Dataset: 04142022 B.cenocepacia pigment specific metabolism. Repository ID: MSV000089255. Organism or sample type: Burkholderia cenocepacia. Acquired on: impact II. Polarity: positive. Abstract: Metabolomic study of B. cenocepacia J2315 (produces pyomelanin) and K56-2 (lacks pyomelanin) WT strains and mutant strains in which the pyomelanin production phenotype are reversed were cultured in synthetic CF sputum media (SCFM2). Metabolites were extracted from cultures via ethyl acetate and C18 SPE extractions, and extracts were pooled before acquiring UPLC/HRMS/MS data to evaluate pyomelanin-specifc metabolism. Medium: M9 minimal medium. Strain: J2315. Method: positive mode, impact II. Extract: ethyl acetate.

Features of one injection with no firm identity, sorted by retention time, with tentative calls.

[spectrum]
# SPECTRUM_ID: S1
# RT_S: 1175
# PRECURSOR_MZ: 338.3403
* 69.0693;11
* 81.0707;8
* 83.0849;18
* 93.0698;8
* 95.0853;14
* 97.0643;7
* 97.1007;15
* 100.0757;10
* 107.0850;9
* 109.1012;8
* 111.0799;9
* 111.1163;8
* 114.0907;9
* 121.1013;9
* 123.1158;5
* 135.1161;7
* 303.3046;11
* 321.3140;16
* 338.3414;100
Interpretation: Ion C22H44NO+, likely [M+H]+ of C22H43NO; structure open. Likely class: Fatty Acyls. (p = 0.94).
Fragment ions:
69.0693 C5H9+
81.0707 C6H9+
83.0849 C6H11+
93.0698 C7H9+
95.0853 C7H11+
97.0643 C6H9O+
97.1007 C7H13+
100.0757 C5H10NO+
107.0850 C8H11+
109.1012 C8H13+
111.0799 C7H11O+
111.1163 C8H15+
114.0907 C6H12NO+
121.1013 C9H13+
123.1158 C9H15+
135.1161 C10H15+
303.3046 C22H39+ loss of H2O + NH3
321.3140 C22H41O+ loss of NH3
338.3414 precursor

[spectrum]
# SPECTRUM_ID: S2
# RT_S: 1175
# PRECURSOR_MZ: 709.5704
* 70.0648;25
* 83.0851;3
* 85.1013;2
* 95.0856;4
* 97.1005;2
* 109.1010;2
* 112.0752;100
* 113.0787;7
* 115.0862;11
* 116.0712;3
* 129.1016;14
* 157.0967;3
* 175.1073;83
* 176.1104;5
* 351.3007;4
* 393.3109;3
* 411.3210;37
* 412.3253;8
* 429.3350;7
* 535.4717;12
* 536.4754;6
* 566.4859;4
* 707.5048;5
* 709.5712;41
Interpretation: Low-mass fragments fit 115.0862 C5H11N2O+, 70.0648 C4H8N+. Formula candidates: C41H77N2O7+ 0.11.

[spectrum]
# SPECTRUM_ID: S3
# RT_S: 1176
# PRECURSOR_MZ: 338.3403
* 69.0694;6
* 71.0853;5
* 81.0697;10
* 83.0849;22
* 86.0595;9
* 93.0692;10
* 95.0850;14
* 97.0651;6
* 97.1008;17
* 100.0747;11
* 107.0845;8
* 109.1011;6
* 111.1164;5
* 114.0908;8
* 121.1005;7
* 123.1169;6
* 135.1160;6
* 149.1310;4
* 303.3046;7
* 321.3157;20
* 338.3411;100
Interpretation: Ion C22H44NO+, likely [M+H]+ of C22H43NO; structure open. Likely class: Fatty Acyls. (p = 0.94).
Fragment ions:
69.0694 C5H9+
71.0853 C5H11+
81.0697 C6H9+
83.0849 C6H11+
86.0595 C4H8NO+
93.0692 C7H9+
95.0850 C7H11+
97.0651 C6H9O+
97.1008 C7H13+
100.0747 C5H10NO+
107.0845 C8H11+
109.1011 C8H13+
111.1164 C8H15+
114.0908 C6H12NO+
121.1005 C9H13+
123.1169 C9H15+
135.1160 C10H15+
149.1310 C11H17+ loss of C11H27NO
303.3046 C22H39+ loss of H2O + NH3
321.3157 C22H41O+ loss of NH3
338.3411 precursor

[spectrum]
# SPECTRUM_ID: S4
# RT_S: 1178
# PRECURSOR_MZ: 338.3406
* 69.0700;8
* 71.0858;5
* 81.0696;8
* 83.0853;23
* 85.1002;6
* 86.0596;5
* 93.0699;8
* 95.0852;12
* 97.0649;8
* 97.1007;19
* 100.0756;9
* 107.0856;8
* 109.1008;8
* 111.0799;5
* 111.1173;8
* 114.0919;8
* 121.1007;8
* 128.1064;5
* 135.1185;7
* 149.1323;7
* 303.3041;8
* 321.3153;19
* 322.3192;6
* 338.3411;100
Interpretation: Ion C22H44NO+, likely [M+H]+ of C22H43NO; structure open. Likely class: Fatty Acyls. (p = 0.94).
Fragment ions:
69.0700 C5H9+
71.0858 C5H11+
81.0696 C6H9+
83.0853 C6H11+
85.1002 C6H13+
86.0596 C4H8NO+
93.0699 C7H9+
95.0852 C7H11+
97.0649 C6H9O+
97.1007 C7H13+
100.0756 C5H10NO+
107.0856 C8H11+
109.1008 C8H13+
111.0799 C7H11O+
111.1173 C8H15+
114.0919 C6H12NO+
121.1007 C9H13+
128.1064 C7H14NO+
149.1323 C11H17+ loss of C11H27NO
303.3041 C22H39+ loss of H2O + NH3
321.3153 C22H41O+ loss of NH3
338.3411 precursor

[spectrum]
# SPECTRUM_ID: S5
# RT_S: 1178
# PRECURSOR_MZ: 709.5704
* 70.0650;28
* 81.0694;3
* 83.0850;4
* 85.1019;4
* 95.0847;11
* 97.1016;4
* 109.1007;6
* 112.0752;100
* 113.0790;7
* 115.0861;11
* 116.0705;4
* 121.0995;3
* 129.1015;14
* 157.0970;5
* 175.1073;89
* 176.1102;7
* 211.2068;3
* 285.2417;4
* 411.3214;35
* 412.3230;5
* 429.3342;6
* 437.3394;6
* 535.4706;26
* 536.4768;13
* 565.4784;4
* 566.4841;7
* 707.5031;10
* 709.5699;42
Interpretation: Low-mass fragments fit 115.0861 C5H11N2O+, 70.0650 C4H8N+.

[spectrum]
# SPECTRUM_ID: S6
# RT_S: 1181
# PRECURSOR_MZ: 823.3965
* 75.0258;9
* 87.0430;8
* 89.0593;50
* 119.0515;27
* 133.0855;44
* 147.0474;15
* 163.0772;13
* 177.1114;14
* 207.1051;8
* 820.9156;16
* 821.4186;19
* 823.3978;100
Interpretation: Low-mass fragments fit 89.0593 C4H9O2+, 87.0430 C4H7O2+.

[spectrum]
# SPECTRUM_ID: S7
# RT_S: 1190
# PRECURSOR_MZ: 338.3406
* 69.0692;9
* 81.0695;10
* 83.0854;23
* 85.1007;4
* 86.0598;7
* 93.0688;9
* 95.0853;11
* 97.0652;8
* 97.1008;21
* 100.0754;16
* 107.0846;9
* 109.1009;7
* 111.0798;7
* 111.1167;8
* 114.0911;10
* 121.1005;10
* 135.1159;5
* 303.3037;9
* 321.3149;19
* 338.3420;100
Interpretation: A weak lead: FA 22:1 amide, C22H43NO, [M+H]+. (p = 0.54).
Fragment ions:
69.0692 C5H9+
81.0695 C6H9+
83.0854 C6H11+
85.1007 C6H13+
86.0598 C4H8NO+
93.0688 C7H9+
95.0853 C7H11+
97.0652 C6H9O+
97.1008 C7H13+
100.0754 C5H10NO+
107.0846 C8H11+
109.1009 C8H13+
111.0798 C7H11O+
111.1167 C8H15+
114.0911 C6H12NO+
121.1005 C9H13+
135.1159 C10H15+
303.3037 C22H39+ loss of H2O + NH3
321.3149 C22H41O+ loss of NH3
338.3420 precursor

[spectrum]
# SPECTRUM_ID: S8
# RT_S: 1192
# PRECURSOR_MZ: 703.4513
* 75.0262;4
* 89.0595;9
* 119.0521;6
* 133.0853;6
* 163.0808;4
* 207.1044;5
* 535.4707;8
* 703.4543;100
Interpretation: Best ion formula, uncertain: C42H64NaO7+. Another ion of the same compound would help confirm this.

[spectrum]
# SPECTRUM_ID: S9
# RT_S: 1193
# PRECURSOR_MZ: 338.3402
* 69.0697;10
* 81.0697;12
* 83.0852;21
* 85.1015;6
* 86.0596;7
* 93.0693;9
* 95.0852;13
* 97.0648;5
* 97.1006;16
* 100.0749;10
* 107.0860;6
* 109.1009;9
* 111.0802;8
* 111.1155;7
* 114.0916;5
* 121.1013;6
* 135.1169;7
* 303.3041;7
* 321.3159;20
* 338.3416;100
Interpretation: Ion C22H44NO+, likely [M+H]+ of C22H43NO; structure open. Likely class: Fatty Acyls. (p = 0.94).
Fragment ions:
69.0697 C5H9+
81.0697 C6H9+
83.0852 C6H11+
85.1015 C6H13+
86.0596 C4H8NO+
93.0693 C7H9+
95.0852 C7H11+
97.0648 C6H9O+
97.1006 C7H13+
100.0749 C5H10NO+
107.0860 C8H11+
109.1009 C8H13+
111.0802 C7H11O+
111.1155 C8H15+
114.0916 C6H12NO+
121.1013 C9H13+
135.1169 C10H15+
303.3041 C22H39+ loss of H2O + NH3
321.3159 C22H41O+ loss of NH3
338.3416 precursor

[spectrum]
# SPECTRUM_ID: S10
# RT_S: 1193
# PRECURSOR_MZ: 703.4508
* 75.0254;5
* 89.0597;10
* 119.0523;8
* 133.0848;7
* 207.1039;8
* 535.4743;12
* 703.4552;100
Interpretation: Best ion formula, uncertain: C42H64NaO7+. Another ion of the same compound would help confirm this.

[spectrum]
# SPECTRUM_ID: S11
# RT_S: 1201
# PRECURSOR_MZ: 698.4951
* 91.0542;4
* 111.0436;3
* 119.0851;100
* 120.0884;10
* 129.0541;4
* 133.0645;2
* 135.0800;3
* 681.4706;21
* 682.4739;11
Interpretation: Ion C42H68NO7+, likely [M+NH4]+ of C42H64O7; structure open. (p = 0.72).
Possible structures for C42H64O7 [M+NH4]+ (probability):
CCCCCCCCCCCCCCCCCC(=O)OCC(O)C1OC(c2ccc(C)c(C)c2)OC2COC(c3ccc(C)c(C)c3)OC21 (33%)
none of these (67%)
Fragment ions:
119.0851 C9H11+
129.0541 C6H9O3+
681.4706 C42H65O7+ loss of NH3

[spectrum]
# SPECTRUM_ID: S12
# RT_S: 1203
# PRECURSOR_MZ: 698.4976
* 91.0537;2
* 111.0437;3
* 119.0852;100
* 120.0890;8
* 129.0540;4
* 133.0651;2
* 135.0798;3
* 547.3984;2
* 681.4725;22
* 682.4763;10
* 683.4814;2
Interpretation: Ion C42H68NO7+, likely [M+NH4]+ of C42H64O7; structure open. (p = 0.72).
Possible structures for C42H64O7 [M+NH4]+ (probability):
CCCCCCCCCCCCCCCCCC(=O)OCC(O)C1OC(c2ccc(C)c(C)c2)OC2COC(c3ccc(C)c(C)c3)OC21 (33%)
none of these (67%)
Fragment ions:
119.0852 C9H11+
681.4725 C42H65O7+ loss of NH3

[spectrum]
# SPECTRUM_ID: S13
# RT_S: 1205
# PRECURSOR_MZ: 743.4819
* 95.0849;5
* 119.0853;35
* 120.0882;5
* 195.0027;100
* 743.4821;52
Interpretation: Ion C38H73NaO10P+, likely [M+Na]+ of C38H73O10P; structure open. (p = 0.78).
Fragment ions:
95.0849 C7H11+
119.0853 C9H11+
195.0027 C3H9NaO6P+
743.4821 precursor

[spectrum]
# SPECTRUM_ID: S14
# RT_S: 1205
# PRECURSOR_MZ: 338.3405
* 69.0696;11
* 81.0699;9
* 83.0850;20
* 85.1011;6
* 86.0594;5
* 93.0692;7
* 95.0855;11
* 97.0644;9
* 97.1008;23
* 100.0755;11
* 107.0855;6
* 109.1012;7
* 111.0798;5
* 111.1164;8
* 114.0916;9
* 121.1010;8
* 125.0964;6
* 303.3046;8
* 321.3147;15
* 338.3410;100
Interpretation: Ion C22H44NO+, likely [M+H]+ of C22H43NO; structure open. Likely class: Fatty Acyls. (p = 0.93).
Fragment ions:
69.0696 C5H9+
81.0699 C6H9+
83.0850 C6H11+
85.1011 C6H13+
86.0594 C4H8NO+
93.0692 C7H9+
95.0855 C7H11+
97.0644 C6H9O+
97.1008 C7H13+
100.0755 C5H10NO+
107.0855 C8H11+
109.1012 C8H13+
111.0798 C7H11O+
111.1164 C8H15+
114.0916 C6H12NO+
121.1010 C9H13+
125.0964 C8H13O+
303.3046 C22H39+ loss of H2O + NH3
321.3147 C22H41O+ loss of NH3
338.3410 precursor

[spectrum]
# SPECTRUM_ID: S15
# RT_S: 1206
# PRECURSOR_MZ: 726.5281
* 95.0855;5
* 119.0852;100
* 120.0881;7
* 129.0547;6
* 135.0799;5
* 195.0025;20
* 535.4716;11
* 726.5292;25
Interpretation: Low-mass fragments fit 119.0852 C9H11+, 95.0855 C7H11+.
